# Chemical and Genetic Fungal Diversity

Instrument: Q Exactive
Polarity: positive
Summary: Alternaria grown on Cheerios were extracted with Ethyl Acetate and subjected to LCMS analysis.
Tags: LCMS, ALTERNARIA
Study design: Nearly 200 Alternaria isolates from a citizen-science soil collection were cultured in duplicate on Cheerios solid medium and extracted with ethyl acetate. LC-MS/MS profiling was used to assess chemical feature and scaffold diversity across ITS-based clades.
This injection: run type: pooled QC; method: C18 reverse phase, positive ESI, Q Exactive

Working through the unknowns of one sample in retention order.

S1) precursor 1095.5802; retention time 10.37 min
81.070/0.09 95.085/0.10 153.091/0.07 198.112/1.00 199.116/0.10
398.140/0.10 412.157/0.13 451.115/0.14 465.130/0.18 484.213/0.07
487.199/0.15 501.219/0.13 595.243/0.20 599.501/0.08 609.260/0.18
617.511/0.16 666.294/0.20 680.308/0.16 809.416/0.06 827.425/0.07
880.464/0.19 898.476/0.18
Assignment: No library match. No confident formula. Small ions: 95.085 C7H11+, 81.070 C6H9+.

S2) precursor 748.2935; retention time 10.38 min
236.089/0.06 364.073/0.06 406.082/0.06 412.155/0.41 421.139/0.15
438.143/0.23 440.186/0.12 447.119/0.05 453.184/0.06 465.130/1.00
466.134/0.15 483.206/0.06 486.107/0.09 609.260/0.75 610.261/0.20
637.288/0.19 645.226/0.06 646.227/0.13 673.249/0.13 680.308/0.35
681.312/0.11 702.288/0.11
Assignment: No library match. No confident formula. Neutral losses: CH2O2 to 702.288.

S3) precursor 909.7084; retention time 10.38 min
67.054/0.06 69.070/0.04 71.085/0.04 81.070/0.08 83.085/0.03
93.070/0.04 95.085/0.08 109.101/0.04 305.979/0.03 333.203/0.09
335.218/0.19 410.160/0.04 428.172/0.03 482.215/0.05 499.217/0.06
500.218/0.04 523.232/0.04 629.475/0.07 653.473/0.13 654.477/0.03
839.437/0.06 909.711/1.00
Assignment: Tentative composition C55H98NaO8+.
Fragment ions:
  67.054 C5H7+
  69.070 C5H9+
  71.085 C5H11+
  81.070 C6H9+
  83.085 C6H11+
  93.070 C7H9+
  95.085 C7H11+
  109.101 C8H13+
  333.203 C18H30NaO4+
  335.218 C18H32NaO4+
  653.473 C39H66NaO6+
  909.711 precursor
